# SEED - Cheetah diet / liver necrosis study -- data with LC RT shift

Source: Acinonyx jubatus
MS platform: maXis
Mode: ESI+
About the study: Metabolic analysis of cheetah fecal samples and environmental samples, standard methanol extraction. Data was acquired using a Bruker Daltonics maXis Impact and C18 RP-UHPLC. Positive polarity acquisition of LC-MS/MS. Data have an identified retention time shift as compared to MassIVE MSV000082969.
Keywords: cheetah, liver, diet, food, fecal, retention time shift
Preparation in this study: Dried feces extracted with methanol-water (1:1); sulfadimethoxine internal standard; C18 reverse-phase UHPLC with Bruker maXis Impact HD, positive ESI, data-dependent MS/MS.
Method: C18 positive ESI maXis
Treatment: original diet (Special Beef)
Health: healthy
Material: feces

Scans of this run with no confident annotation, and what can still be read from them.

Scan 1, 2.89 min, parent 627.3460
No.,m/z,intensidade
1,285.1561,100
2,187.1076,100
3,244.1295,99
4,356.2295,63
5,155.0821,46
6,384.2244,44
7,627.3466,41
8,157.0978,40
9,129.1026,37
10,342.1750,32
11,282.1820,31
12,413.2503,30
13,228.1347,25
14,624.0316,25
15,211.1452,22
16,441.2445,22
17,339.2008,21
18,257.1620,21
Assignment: Small ions: 157.0978 C7H13N2O2+, 155.0821 C7H11N2O2+, 129.1026 C6H13N2O+.

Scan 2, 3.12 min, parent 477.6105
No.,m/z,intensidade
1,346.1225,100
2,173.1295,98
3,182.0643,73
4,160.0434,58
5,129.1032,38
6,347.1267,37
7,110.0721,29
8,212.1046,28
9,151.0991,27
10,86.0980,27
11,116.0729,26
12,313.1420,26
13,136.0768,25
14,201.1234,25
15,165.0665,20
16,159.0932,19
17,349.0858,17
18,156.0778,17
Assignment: No annotation.

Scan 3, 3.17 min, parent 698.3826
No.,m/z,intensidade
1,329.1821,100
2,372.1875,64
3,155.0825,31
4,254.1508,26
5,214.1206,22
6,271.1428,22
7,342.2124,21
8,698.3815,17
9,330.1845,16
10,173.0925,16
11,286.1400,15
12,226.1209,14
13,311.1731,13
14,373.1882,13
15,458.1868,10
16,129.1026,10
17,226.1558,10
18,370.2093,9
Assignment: Small ions: 173.0925 C7H13N2O3+, 129.1026 C6H13N2O+.

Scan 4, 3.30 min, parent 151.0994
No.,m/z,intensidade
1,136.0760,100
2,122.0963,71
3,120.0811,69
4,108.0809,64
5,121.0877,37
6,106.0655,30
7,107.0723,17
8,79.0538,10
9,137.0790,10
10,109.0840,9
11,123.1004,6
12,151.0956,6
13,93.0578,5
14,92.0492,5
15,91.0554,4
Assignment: Mass differences fit CH2O to 121.0877. Small ions: 136.0760 C8H10NO+, 122.0963 C8H12N+, 120.0811 C8H10N+, 108.0809 C7H10N+, 106.0655 C7H8N+, 79.0538 C6H7+. Possible markers: 136.0760 (tyrosine immonium), 120.0811 (phenylalanine immonium).

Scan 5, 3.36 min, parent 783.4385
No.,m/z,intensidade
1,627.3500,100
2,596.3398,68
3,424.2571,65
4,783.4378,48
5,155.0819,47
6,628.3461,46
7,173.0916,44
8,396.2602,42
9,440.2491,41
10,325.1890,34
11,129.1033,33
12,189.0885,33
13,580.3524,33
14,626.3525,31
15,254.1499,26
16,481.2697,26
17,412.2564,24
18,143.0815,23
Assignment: Small ions: 155.0819 C7H11N2O2+, 143.0815 C6H11N2O2+.

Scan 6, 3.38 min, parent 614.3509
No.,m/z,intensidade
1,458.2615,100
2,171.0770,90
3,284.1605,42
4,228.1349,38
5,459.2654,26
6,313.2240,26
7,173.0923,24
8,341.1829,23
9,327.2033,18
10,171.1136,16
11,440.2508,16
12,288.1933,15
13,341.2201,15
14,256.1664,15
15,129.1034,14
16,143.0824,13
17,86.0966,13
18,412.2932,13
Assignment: Best ion formula, uncertain: C27H48N7O9+. Another ion of the same compound would help confirm this.
Peak formulas, by exact mass: 458.2615 = C20H36N5O7+ | 440.2508 = C20H34N5O6+ | 412.2932 = C20H38N5O4+ | 341.1829 = C15H25N4O5+ | 327.2033 = C15H27N4O4+ | 313.2240 = C15H29N4O3+ | 284.1605 = C13H22N3O4+ | 256.1664 = C12H22N3O3+ | 228.1349 = C10H18N3O3+ | 173.0923 = C7H13N2O3+ | 171.1136 = C8H15N2O2+ | 171.0770 = C7H11N2O3+ | 143.0824 = C6H11N2O2+ | 129.1034 = C6H13N2O+ | 86.0966 = C5H12N+

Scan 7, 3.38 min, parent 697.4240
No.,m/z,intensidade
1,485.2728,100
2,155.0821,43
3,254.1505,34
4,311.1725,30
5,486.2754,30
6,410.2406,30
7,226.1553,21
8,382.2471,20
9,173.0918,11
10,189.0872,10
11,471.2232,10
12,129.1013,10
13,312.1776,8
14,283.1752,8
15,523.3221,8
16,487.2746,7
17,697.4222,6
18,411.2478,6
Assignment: Small ions: 173.0918 C7H13N2O3+, 155.0821 C7H11N2O2+.

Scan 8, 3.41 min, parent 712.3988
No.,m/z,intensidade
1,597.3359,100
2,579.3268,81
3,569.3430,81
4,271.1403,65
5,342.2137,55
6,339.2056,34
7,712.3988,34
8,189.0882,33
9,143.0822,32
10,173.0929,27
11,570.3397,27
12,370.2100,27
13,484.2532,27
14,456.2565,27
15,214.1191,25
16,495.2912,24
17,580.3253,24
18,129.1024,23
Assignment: Small ions: 173.0929 C7H13N2O3+, 143.0822 C6H11N2O2+, 129.1024 C6H13N2O+.

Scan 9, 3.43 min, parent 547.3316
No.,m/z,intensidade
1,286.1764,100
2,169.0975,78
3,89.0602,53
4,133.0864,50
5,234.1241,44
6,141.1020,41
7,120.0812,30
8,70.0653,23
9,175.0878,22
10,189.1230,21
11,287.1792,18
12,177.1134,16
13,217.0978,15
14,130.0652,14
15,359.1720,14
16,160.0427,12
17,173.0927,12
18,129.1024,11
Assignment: Small ions: 173.0927 C7H13N2O3+, 169.0975 C8H13N2O2+, 133.0864 C6H13O3+, 130.0652 C9H8N+, 129.1024 C6H13N2O+, 120.0812 C8H10N+, 89.0602 C4H9O2+, 70.0653 C4H8N+. Possible markers: 133.0864 (polyethylene glycol unit), 120.0812 (phenylalanine immonium), 89.0602 (polyethylene glycol unit).

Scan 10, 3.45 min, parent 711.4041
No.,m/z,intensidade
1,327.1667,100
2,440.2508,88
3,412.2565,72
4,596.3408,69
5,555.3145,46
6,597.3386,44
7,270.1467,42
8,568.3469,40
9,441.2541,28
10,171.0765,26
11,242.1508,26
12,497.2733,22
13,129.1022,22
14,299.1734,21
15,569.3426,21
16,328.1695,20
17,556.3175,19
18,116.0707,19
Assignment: Small ions: 171.0765 C7H11N2O3+, 129.1022 C6H13N2O+, 116.0707 C5H10NO2+.

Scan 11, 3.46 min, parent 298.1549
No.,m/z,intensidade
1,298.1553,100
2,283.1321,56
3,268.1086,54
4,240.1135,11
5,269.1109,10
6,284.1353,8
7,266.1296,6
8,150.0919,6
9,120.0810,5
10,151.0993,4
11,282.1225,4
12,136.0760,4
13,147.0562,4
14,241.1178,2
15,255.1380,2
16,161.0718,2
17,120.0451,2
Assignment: Tentatively COc1ccc2nc(Cc3ncc(C)c(OC)c3C)[nH]c2c1 (C17H19N3O2, [M+H]+).
Possible structures for C17H19N3O2 [M+H]+ (probability): COc1ccc2nc(Cc3ncc(C)c(OC)c3C)[nH]c2c1 (52%) | C=C1C(C)=C(OC)C(C)=CN1c1nc2ccc(OC)cc2[nH]1 (16%) | COc1ccc2c(c1)=NC(C)(c1ncc(C)c(OC)c1C)N=2 (4%) | other (28%)
Peak formulas, by exact mass: 298.1553 = C17H20N3O2+ precursor | 283.1321 = C16H17N3O2+• | 268.1086 = C15H14N3O2+ loss of C2H6 | 266.1296 = C16H16N3O+ loss of CH4O | 240.1135 = C14H14N3O+ loss of C3H6O | 161.0718 = C9H9N2O+ | 150.0919 = C9H12NO+ | 147.0562 = C8H7N2O+ | 136.0760 = C8H10NO+ | 120.0810 = C8H10N+

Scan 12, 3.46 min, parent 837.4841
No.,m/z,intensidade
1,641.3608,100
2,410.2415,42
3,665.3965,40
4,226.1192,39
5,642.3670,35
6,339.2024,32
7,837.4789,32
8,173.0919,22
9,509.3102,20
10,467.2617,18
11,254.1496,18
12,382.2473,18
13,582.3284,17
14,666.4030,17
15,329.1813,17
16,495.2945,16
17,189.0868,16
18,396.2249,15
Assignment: C38H65N10O11+; most likely C38H64N10O11 as [M+H]+. No structure assigned. Likely class: Polypeptides. This scan alone may not settle the call.
Possible structures for C38H64N10O11 [M+H]+ (probability): CC(C)C(N)C(=O)N1CCCC1C(=O)NCC(=O)NC(C(=O)NCC(=O)NC(C(=O)N1CCCC1C(=O)NCC(=O)NC(C(=O)NCC(=O)O)C(C)C)C(C)C)C(C)C (37%) | other (63%)
Peak formulas, by exact mass: 837.4789 = C38H65N10O11+ precursor | 665.3965 = C26H53N10O10+ | 382.2473 = C19H28N9+ | 254.1496 = C12H20N3O3+ | 226.1192 = C10H16N3O3+ | 189.0868 = C7H13N2O4+ | 173.0919 = C7H13N2O3+

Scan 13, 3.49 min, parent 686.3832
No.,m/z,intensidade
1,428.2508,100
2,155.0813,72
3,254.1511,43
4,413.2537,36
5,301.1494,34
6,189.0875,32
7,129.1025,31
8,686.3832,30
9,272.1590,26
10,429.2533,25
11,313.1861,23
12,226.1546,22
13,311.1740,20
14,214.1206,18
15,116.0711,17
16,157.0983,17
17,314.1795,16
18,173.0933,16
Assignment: Small ions: 129.1025 C6H13N2O+, 116.0711 C5H10NO2+.

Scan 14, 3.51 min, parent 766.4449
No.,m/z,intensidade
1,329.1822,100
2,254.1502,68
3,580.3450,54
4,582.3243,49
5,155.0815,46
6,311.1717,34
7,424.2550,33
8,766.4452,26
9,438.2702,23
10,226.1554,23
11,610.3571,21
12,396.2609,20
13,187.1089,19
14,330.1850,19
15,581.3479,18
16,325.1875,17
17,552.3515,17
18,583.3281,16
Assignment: Small ions: 155.0815 C7H11N2O2+.

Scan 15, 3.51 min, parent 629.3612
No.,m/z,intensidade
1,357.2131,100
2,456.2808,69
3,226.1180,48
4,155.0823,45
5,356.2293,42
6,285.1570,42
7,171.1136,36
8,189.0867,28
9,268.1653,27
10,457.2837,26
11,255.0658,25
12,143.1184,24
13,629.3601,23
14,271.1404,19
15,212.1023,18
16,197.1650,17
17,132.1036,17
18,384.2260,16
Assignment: Small ions: 171.1136 C8H15N2O2+, 155.0823 C7H11N2O2+, 143.1184 C7H15N2O+.
